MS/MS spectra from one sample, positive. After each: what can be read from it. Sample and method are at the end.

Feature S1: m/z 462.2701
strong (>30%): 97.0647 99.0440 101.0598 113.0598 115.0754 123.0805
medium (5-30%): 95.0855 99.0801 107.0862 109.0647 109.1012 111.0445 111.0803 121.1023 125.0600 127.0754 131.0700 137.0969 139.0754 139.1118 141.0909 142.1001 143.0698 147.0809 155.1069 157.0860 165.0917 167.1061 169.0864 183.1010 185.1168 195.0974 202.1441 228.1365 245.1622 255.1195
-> Low-mass fragments fit 137.0969 C9H13O+, 121.1023 C9H13+, 109.1012 C8H13+, 107.0862 C8H11+, 95.0855 C7H11+. Retention time: 2.4 min.

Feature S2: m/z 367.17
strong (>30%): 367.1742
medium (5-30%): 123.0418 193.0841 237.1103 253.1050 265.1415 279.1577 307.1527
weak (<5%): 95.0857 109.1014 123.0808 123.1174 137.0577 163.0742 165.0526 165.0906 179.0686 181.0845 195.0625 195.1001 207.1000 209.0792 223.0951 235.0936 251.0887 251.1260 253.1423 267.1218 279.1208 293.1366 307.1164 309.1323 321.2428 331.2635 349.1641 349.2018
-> Low-mass fragments fit 123.1174 C9H15+, 109.1014 C8H13+, 95.0857 C7H11+. Retention time: 2.9 min.

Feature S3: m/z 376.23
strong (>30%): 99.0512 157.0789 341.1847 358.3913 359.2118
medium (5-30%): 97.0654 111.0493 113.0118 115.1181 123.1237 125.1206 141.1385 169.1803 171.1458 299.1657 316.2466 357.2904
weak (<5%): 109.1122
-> Low-mass fragments fit 141.1385 C8H17N2+, 97.0654 C6H9O+. Retention time: 6.5 min.

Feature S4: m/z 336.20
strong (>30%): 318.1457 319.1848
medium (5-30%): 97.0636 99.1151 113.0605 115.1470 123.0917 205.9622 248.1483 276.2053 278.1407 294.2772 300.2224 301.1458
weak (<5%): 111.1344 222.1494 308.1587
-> Low-mass fragments fit 123.0917 C7H11N2+, 113.0605 C6H9O2+. Retention time: 7.2 min.

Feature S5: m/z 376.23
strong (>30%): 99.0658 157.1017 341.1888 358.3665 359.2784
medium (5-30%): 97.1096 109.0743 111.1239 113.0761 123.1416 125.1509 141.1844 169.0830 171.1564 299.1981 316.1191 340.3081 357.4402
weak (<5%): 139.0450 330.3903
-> Low-mass fragments fit 157.1017 C12H13+, 99.0658 C3H7N4+. Retention time: 7.4 min.

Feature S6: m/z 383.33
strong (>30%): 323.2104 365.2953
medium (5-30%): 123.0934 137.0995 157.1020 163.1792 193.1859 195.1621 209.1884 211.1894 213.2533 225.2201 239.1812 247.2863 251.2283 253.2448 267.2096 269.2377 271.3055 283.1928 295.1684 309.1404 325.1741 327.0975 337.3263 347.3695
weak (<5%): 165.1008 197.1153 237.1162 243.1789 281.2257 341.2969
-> Low-mass fragments fit 157.1020 C12H13+. Retention time: 17.4 min.

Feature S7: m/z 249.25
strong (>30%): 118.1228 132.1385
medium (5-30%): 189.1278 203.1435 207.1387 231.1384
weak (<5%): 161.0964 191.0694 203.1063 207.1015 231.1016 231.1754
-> Unknown. Retention time: 18.5 min.

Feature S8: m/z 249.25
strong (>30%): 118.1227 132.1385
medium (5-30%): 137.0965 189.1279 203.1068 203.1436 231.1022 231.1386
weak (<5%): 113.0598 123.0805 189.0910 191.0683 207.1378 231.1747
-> Not annotated. Retention time: 18.9 min.

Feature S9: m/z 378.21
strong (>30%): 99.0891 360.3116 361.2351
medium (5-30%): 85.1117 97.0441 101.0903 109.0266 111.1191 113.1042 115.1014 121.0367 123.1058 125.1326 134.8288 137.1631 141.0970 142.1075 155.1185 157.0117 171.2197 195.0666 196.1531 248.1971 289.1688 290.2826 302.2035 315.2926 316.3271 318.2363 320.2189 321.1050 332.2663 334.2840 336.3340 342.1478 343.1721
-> Low-mass fragments fit 155.1185 C8H15N2O+, 125.1326 C9H17+. Retention time: 19.7 min.

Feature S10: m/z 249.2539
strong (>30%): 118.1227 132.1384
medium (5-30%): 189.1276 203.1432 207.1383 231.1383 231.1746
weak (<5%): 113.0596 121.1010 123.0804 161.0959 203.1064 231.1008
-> Low-mass fragments fit 132.1384 C7H18NO+, 118.1227 C6H16NO+. Retention time: 20.4 min.

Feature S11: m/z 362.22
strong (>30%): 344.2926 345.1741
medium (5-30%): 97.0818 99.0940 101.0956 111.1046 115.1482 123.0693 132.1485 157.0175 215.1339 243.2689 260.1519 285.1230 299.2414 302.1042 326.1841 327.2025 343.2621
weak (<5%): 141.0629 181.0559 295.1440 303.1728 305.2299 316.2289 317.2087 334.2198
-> Low-mass fragments fit 132.1485 C6H18N3+, 115.1482 C8H19+. Retention time: 21.0 min.

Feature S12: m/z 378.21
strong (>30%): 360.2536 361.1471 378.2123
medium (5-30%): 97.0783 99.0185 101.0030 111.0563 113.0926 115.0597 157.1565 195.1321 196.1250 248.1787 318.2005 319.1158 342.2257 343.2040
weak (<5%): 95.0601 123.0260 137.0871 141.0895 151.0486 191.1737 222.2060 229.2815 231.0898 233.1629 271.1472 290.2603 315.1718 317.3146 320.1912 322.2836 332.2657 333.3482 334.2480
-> Low-mass fragments fit 111.0563 C5H7N2O+, 99.0185 C3H3N2O2+, 95.0601 C5H7N2+. Retention time: 22.6 min.

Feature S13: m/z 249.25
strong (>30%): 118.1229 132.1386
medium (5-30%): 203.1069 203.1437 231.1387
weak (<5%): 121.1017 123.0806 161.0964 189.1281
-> No annotation. Retention time: 22.8 min.

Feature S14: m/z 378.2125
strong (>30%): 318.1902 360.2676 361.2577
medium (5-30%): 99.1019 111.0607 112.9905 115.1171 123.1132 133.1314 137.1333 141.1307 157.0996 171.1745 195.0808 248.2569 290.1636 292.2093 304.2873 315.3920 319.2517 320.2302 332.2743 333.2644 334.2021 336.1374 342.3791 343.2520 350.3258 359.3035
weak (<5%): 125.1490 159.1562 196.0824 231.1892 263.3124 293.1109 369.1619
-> Low-mass fragments fit 137.1333 C10H17+. Retention time: 23.5 min.

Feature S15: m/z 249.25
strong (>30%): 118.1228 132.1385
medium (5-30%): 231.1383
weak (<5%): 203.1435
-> No annotation. Retention time: 23.5 min.

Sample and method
Instrument: LTQ Velos ETD
Sample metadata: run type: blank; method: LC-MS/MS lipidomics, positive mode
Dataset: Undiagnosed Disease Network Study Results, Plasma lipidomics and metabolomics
